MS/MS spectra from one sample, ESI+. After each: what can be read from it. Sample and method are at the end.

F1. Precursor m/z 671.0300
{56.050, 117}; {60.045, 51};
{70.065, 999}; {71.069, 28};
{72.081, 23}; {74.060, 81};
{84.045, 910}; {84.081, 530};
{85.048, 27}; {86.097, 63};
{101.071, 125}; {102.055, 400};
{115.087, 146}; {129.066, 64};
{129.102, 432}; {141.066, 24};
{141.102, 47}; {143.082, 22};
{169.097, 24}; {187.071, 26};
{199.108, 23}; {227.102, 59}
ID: Low-mass fragments fit 129.102 C6H13N2O+, 129.066 C5H9N2O2+, 115.087 C5H11N2O+, 102.055 C4H8NO2+, 101.071 C4H9N2O+, 86.097 C5H12N+, 84.081 C5H10N+, 84.045 C4H6NO+, 74.060 C3H8NO+, 70.065 C4H8N+, 60.045 C2H6NO+, 56.050 C3H6N+. Often a marker: 84.081 (lysine or pipecolate immonium), 84.045 (glutamate or glutamine fragment), 70.065 (proline immonium); isomers are possible. Observed at 179 s.

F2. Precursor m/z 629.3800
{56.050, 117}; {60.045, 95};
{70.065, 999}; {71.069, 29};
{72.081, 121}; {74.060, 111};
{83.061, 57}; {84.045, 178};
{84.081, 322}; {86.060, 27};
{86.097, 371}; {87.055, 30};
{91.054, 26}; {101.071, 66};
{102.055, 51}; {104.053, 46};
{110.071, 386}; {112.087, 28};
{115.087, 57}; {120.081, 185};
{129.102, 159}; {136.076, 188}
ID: Low-mass fragments fit 136.076 C8H10NO+, 129.102 C6H13N2O+, 120.081 C8H10N+, 115.087 C5H11N2O+, 110.071 C5H8N3+, 102.055 C4H8NO2+, 101.071 C4H9N2O+, 86.097 C5H12N+, 84.081 C5H10N+, 84.045 C4H6NO+, 83.061 C4H7N2+, 74.060 C3H8NO+, 72.081 C4H10N+, 70.065 C4H8N+, 60.045 C2H6NO+. Often a marker: 136.076 (tyrosine immonium), 120.081 (phenylalanine immonium), 110.071 (histidine immonium); isomers are possible. Observed at 198 s.

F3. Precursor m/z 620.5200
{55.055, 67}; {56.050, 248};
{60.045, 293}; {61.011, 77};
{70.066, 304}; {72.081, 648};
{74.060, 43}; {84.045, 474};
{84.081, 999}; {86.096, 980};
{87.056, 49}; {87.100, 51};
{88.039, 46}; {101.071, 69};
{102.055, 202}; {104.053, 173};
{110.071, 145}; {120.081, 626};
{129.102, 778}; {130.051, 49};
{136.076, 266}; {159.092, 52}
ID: Low-mass fragments fit 159.092 C10H11N2+, 136.076 C8H10NO+, 129.102 C6H13N2O+, 120.081 C8H10N+, 110.071 C5H8N3+, 102.055 C4H8NO2+, 101.071 C4H9N2O+, 86.096 C5H12N+, 84.081 C5H10N+, 84.045 C4H6NO+, 72.081 C4H10N+, 70.066 C4H8N+, 60.045 C2H6NO+, 56.050 C3H6N+, 55.055 C4H7+. Often a marker: 136.076 (tyrosine immonium), 120.081 (phenylalanine immonium), 86.096 (leucine or isoleucine immonium); isomers are possible. Observed at 223 s.

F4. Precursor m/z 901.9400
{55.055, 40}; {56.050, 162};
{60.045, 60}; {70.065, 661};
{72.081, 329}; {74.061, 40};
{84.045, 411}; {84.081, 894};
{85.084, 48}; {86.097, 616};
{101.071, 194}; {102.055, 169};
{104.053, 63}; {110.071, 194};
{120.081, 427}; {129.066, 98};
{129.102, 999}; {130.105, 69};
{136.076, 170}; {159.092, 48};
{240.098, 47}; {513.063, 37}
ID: Low-mass fragments fit 136.076 C8H10NO+, 129.102 C6H13N2O+, 129.066 C5H9N2O2+, 120.081 C8H10N+, 110.071 C5H8N3+, 102.055 C4H8NO2+, 101.071 C4H9N2O+, 86.097 C5H12N+, 84.081 C5H10N+, 84.045 C4H6NO+, 72.081 C4H10N+, 70.065 C4H8N+, 60.045 C2H6NO+, 56.050 C3H6N+. Often a marker: 136.076 (tyrosine immonium), 120.081 (phenylalanine immonium), 110.071 (histidine immonium); isomers are possible. Observed at 225 s.

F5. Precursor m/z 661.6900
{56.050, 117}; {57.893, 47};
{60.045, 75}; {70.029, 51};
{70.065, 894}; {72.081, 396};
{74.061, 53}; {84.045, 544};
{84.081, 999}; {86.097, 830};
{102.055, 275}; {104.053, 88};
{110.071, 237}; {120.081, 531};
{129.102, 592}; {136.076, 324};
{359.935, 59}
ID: Low-mass fragments fit 136.076 C8H10NO+, 129.102 C6H13N2O+, 120.081 C8H10N+, 110.071 C5H8N3+, 102.055 C4H8NO2+, 86.097 C5H12N+, 84.081 C5H10N+, 84.045 C4H6NO+, 72.081 C4H10N+, 70.065 C4H8N+, 70.029 C3H4NO+, 60.045 C2H6NO+. Often a marker: 136.076 (tyrosine immonium), 120.081 (phenylalanine immonium), 110.071 (histidine immonium); isomers are possible. Observed at 230 s.

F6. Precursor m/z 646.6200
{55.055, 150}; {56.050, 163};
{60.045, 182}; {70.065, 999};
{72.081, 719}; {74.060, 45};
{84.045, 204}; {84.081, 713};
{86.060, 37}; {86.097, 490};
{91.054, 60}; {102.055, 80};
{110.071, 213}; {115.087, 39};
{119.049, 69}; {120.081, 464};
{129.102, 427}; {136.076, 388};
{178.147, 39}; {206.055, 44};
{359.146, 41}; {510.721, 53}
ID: Low-mass fragments fit 136.076 C8H10NO+, 129.102 C6H13N2O+, 120.081 C8H10N+, 110.071 C5H8N3+, 102.055 C4H8NO2+, 91.054 C7H7+, 86.097 C5H12N+, 84.081 C5H10N+, 84.045 C4H6NO+, 72.081 C4H10N+, 70.065 C4H8N+, 60.045 C2H6NO+, 56.050 C3H6N+, 55.055 C4H7+. Often a marker: 136.076 (tyrosine immonium), 120.081 (phenylalanine immonium), 110.071 (histidine immonium); isomers are possible. Observed at 232 s.

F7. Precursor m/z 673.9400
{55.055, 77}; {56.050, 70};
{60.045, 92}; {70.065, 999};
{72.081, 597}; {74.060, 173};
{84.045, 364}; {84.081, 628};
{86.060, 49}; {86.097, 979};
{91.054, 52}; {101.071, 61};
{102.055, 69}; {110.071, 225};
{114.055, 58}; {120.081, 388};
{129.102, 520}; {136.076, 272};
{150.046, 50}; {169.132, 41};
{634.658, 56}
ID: Low-mass fragments fit 136.076 C8H10NO+, 129.102 C6H13N2O+, 120.081 C8H10N+, 114.055 C5H8NO2+, 110.071 C5H8N3+, 102.055 C4H8NO2+, 101.071 C4H9N2O+, 91.054 C7H7+, 86.097 C5H12N+, 84.081 C5H10N+, 84.045 C4H6NO+, 74.060 C3H8NO+, 72.081 C4H10N+, 70.065 C4H8N+, 60.045 C2H6NO+, 56.050 C3H6N+, 55.055 C4H7+. Often a marker: 136.076 (tyrosine immonium), 120.081 (phenylalanine immonium), 110.071 (histidine immonium); isomers are possible. Observed at 237 s.

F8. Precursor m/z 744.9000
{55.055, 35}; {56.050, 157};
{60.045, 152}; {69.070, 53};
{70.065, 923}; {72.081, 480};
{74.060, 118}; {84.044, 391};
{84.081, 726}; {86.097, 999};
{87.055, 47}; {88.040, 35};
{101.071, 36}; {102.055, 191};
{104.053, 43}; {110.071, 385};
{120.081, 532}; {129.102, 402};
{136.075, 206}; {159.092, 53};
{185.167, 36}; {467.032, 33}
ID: Low-mass fragments fit 159.092 C10H11N2+, 136.075 C8H10NO+, 129.102 C6H13N2O+, 120.081 C8H10N+, 110.071 C5H8N3+, 102.055 C4H8NO2+, 86.097 C5H12N+, 84.081 C5H10N+, 84.044 C4H6NO+, 74.060 C3H8NO+, 72.081 C4H10N+, 70.065 C4H8N+, 69.070 C5H9+, 60.045 C2H6NO+, 56.050 C3H6N+. Often a marker: 136.075 (tyrosine immonium), 120.081 (phenylalanine immonium), 110.071 (histidine immonium); isomers are possible. Observed at 256 s.

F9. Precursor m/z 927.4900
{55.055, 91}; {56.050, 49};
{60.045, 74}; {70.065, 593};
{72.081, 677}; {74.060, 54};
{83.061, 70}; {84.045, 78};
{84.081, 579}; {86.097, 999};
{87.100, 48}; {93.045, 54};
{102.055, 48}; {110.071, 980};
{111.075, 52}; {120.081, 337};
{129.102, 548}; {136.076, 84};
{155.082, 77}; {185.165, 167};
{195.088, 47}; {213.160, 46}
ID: Low-mass fragments fit 155.082 C7H11N2O2+, 136.076 C8H10NO+, 129.102 C6H13N2O+, 120.081 C8H10N+, 110.071 C5H8N3+, 93.045 C5H5N2+, 86.097 C5H12N+, 84.081 C5H10N+, 84.045 C4H6NO+, 83.061 C4H7N2+, 74.060 C3H8NO+, 72.081 C4H10N+, 70.065 C4H8N+, 60.045 C2H6NO+, 55.055 C4H7+. Often a marker: 120.081 (phenylalanine immonium), 110.071 (histidine immonium), 86.097 (leucine or isoleucine immonium); isomers are possible. Observed at 266 s.

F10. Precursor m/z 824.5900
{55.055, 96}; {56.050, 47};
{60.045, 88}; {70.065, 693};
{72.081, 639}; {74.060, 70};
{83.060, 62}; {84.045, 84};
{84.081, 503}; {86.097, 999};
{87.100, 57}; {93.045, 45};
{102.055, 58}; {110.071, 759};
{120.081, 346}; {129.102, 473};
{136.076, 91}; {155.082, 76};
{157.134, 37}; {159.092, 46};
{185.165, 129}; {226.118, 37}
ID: Low-mass fragments fit 155.082 C7H11N2O2+, 136.076 C8H10NO+, 129.102 C6H13N2O+, 120.081 C8H10N+, 110.071 C5H8N3+, 102.055 C4H8NO2+, 86.097 C5H12N+, 84.081 C5H10N+, 84.045 C4H6NO+, 83.060 C4H7N2+, 74.060 C3H8NO+, 72.081 C4H10N+, 70.065 C4H8N+, 60.045 C2H6NO+, 55.055 C4H7+. Often a marker: 120.081 (phenylalanine immonium), 110.071 (histidine immonium), 86.097 (leucine or isoleucine immonium); isomers are possible. Observed at 267 s.

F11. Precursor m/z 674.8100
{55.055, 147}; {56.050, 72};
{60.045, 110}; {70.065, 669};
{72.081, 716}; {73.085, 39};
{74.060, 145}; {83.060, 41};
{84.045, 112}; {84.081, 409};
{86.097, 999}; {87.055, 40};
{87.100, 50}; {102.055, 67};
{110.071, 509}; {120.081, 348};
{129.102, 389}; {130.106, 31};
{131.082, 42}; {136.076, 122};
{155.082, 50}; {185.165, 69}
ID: Low-mass fragments fit 155.082 C7H11N2O2+, 136.076 C8H10NO+, 129.102 C6H13N2O+, 120.081 C8H10N+, 110.071 C5H8N3+, 102.055 C4H8NO2+, 86.097 C5H12N+, 84.081 C5H10N+, 84.045 C4H6NO+, 74.060 C3H8NO+, 72.081 C4H10N+, 70.065 C4H8N+, 60.045 C2H6NO+, 56.050 C3H6N+, 55.055 C4H7+. Often a marker: 120.081 (phenylalanine immonium), 110.071 (histidine immonium), 86.097 (leucine or isoleucine immonium); isomers are possible. Observed at 269 s.

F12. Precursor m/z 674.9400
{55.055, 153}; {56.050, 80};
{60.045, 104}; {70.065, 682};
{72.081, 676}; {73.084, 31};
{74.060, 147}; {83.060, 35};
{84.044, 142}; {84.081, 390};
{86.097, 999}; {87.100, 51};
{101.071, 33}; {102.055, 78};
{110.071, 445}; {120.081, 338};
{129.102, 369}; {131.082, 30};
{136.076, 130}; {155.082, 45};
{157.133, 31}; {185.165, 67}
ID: Low-mass fragments fit 136.076 C8H10NO+, 129.102 C6H13N2O+, 120.081 C8H10N+, 110.071 C5H8N3+, 102.055 C4H8NO2+, 86.097 C5H12N+, 84.081 C5H10N+, 84.044 C4H6NO+, 74.060 C3H8NO+, 72.081 C4H10N+, 70.065 C4H8N+, 60.045 C2H6NO+, 56.050 C3H6N+, 55.055 C4H7+. Often a marker: 120.081 (phenylalanine immonium), 110.071 (histidine immonium), 86.097 (leucine or isoleucine immonium); isomers are possible. Observed at 270 s.

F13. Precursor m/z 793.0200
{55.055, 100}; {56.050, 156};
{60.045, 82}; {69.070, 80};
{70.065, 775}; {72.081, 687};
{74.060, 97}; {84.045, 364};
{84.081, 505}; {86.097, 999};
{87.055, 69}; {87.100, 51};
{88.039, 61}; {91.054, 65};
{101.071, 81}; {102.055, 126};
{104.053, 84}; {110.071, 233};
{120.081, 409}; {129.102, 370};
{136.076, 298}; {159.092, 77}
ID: Low-mass fragments fit 159.092 C10H11N2+, 136.076 C8H10NO+, 129.102 C6H13N2O+, 120.081 C8H10N+, 110.071 C5H8N3+, 102.055 C4H8NO2+, 101.071 C4H9N2O+, 91.054 C7H7+, 88.039 C3H6NO2+, 87.055 C3H7N2O+, 86.097 C5H12N+, 84.081 C5H10N+, 84.045 C4H6NO+, 74.060 C3H8NO+, 72.081 C4H10N+, 70.065 C4H8N+, 69.070 C5H9+, 60.045 C2H6NO+, 56.050 C3H6N+, 55.055 C4H7+. Often a marker: 136.076 (tyrosine immonium), 120.081 (phenylalanine immonium), 110.071 (histidine immonium); isomers are possible. Observed at 272 s.

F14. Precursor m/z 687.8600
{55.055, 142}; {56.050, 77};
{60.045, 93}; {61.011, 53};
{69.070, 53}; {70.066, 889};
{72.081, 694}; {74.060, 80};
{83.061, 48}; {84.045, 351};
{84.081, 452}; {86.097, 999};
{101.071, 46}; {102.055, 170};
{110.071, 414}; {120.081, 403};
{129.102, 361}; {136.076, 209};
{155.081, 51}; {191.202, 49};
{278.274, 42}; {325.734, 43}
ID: Low-mass fragments fit 155.081 C7H11N2O2+, 136.076 C8H10NO+, 129.102 C6H13N2O+, 120.081 C8H10N+, 110.071 C5H8N3+, 102.055 C4H8NO2+, 86.097 C5H12N+, 84.081 C5H10N+, 84.045 C4H6NO+, 74.060 C3H8NO+, 72.081 C4H10N+, 70.066 C4H8N+, 69.070 C5H9+, 60.045 C2H6NO+, 56.050 C3H6N+, 55.055 C4H7+. Often a marker: 136.076 (tyrosine immonium), 120.081 (phenylalanine immonium), 110.071 (histidine immonium); isomers are possible. Observed at 273 s.

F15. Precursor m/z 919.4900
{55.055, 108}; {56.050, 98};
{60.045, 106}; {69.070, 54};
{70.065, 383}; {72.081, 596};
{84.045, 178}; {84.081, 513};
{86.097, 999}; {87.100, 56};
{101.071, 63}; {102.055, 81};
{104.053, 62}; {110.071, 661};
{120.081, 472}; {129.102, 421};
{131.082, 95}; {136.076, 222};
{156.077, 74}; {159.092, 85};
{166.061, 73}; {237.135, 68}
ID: Low-mass fragments fit 159.092 C10H11N2+, 156.077 C6H10N3O2+, 136.076 C8H10NO+, 131.082 C5H11N2O2+, 129.102 C6H13N2O+, 120.081 C8H10N+, 110.071 C5H8N3+, 102.055 C4H8NO2+, 101.071 C4H9N2O+, 86.097 C5H12N+, 84.081 C5H10N+, 84.045 C4H6NO+, 72.081 C4H10N+, 70.065 C4H8N+, 69.070 C5H9+, 60.045 C2H6NO+, 56.050 C3H6N+, 55.055 C4H7+. Often a marker: 136.076 (tyrosine immonium), 120.081 (phenylalanine immonium), 110.071 (histidine immonium); isomers are possible. Observed at 277 s.

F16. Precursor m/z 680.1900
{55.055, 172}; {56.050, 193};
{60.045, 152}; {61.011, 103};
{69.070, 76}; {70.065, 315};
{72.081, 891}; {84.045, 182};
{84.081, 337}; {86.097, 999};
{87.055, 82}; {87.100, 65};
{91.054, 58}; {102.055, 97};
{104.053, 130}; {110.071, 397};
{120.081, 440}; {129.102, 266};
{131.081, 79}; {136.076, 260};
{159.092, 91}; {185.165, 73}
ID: Low-mass fragments fit 159.092 C10H11N2+, 136.076 C8H10NO+, 131.081 C5H11N2O2+, 129.102 C6H13N2O+, 120.081 C8H10N+, 110.071 C5H8N3+, 102.055 C4H8NO2+, 91.054 C7H7+, 87.055 C3H7N2O+, 86.097 C5H12N+, 84.081 C5H10N+, 84.045 C4H6NO+, 72.081 C4H10N+, 70.065 C4H8N+, 69.070 C5H9+, 60.045 C2H6NO+, 56.050 C3H6N+, 55.055 C4H7+. Often a marker: 136.076 (tyrosine immonium), 120.081 (phenylalanine immonium), 110.071 (histidine immonium); isomers are possible. Observed at 279 s.

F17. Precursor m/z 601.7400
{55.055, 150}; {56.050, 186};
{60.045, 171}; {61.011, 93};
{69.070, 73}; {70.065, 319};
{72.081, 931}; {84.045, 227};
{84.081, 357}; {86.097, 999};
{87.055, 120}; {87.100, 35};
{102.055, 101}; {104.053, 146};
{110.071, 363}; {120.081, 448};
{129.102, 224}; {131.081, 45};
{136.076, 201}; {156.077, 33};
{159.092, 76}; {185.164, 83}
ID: Low-mass fragments fit 159.092 C10H11N2+, 136.076 C8H10NO+, 129.102 C6H13N2O+, 120.081 C8H10N+, 110.071 C5H8N3+, 102.055 C4H8NO2+, 87.055 C3H7N2O+, 86.097 C5H12N+, 84.081 C5H10N+, 84.045 C4H6NO+, 72.081 C4H10N+, 70.065 C4H8N+, 69.070 C5H9+, 60.045 C2H6NO+, 56.050 C3H6N+, 55.055 C4H7+. Often a marker: 136.076 (tyrosine immonium), 120.081 (phenylalanine immonium), 110.071 (histidine immonium); isomers are possible. Observed at 280 s.

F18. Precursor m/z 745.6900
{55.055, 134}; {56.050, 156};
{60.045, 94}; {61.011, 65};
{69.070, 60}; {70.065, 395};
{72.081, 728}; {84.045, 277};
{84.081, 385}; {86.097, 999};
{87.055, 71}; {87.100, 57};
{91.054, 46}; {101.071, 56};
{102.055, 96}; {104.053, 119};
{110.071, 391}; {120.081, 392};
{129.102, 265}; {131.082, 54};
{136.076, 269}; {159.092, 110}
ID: Low-mass fragments fit 159.092 C10H11N2+, 136.076 C8H10NO+, 131.082 C5H11N2O2+, 129.102 C6H13N2O+, 120.081 C8H10N+, 110.071 C5H8N3+, 102.055 C4H8NO2+, 101.071 C4H9N2O+, 87.055 C3H7N2O+, 86.097 C5H12N+, 84.081 C5H10N+, 84.045 C4H6NO+, 72.081 C4H10N+, 70.065 C4H8N+, 69.070 C5H9+, 60.045 C2H6NO+, 56.050 C3H6N+, 55.055 C4H7+. Often a marker: 136.076 (tyrosine immonium), 120.081 (phenylalanine immonium), 110.071 (histidine immonium); isomers are possible. Observed at 282 s.

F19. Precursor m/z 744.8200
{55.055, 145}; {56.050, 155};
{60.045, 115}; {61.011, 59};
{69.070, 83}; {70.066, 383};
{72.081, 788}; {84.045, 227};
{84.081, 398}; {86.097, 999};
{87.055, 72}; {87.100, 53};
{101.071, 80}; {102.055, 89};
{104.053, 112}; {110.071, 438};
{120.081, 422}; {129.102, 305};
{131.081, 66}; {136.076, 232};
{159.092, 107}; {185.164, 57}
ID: Low-mass fragments fit 159.092 C10H11N2+, 136.076 C8H10NO+, 131.081 C5H11N2O2+, 129.102 C6H13N2O+, 120.081 C8H10N+, 110.071 C5H8N3+, 102.055 C4H8NO2+, 101.071 C4H9N2O+, 87.055 C3H7N2O+, 86.097 C5H12N+, 84.081 C5H10N+, 84.045 C4H6NO+, 72.081 C4H10N+, 70.066 C4H8N+, 69.070 C5H9+, 60.045 C2H6NO+, 56.050 C3H6N+, 55.055 C4H7+. Often a marker: 136.076 (tyrosine immonium), 120.081 (phenylalanine immonium), 110.071 (histidine immonium); isomers are possible. Observed at 284 s.

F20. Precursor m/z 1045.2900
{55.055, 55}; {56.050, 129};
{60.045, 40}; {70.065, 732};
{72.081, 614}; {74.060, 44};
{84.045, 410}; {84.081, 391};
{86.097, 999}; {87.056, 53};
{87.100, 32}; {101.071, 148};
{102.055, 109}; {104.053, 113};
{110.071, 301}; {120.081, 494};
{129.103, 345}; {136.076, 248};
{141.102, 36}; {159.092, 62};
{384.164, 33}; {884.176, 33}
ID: Low-mass fragments fit 159.092 C10H11N2+, 136.076 C8H10NO+, 129.103 C6H13N2O+, 120.081 C8H10N+, 110.071 C5H8N3+, 102.055 C4H8NO2+, 101.071 C4H9N2O+, 87.056 C3H7N2O+, 86.097 C5H12N+, 84.081 C5H10N+, 84.045 C4H6NO+, 72.081 C4H10N+, 70.065 C4H8N+, 56.050 C3H6N+. Often a marker: 136.076 (tyrosine immonium), 120.081 (phenylalanine immonium), 110.071 (histidine immonium); isomers are possible. Observed at 298 s.

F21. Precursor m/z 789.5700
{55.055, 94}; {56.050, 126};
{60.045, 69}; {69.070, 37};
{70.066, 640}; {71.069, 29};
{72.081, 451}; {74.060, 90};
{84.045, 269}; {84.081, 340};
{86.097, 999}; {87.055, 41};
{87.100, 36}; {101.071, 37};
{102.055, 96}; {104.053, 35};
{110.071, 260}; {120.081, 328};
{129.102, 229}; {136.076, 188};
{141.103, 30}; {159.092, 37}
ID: Low-mass fragments fit 136.076 C8H10NO+, 129.102 C6H13N2O+, 120.081 C8H10N+, 110.071 C5H8N3+, 102.055 C4H8NO2+, 86.097 C5H12N+, 84.081 C5H10N+, 84.045 C4H6NO+, 74.060 C3H8NO+, 72.081 C4H10N+, 70.066 C4H8N+, 60.045 C2H6NO+, 55.055 C4H7+. Often a marker: 136.076 (tyrosine immonium), 120.081 (phenylalanine immonium), 110.071 (histidine immonium); isomers are possible. Observed at 311 s.

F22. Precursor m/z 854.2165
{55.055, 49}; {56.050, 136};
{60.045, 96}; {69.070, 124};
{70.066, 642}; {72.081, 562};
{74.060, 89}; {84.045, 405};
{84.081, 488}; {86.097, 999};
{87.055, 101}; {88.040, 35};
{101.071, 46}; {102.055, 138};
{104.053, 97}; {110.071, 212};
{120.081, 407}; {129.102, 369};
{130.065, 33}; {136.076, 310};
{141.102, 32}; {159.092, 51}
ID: Low-mass fragments fit 159.092 C10H11N2+, 136.076 C8H10NO+, 129.102 C6H13N2O+, 120.081 C8H10N+, 110.071 C5H8N3+, 102.055 C4H8NO2+, 87.055 C3H7N2O+, 86.097 C5H12N+, 84.081 C5H10N+, 84.045 C4H6NO+, 74.060 C3H8NO+, 72.081 C4H10N+, 70.066 C4H8N+, 69.070 C5H9+, 60.045 C2H6NO+. Often a marker: 136.076 (tyrosine immonium), 120.081 (phenylalanine immonium), 110.071 (histidine immonium); isomers are possible. Observed at 317 s.

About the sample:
Species: Mus musculus
Acquired on: Q Exactive
Preparation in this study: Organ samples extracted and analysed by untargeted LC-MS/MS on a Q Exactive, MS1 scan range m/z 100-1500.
Run details: sex: female; material: brain
Title: ABX 3D Mouse Plates 22-28
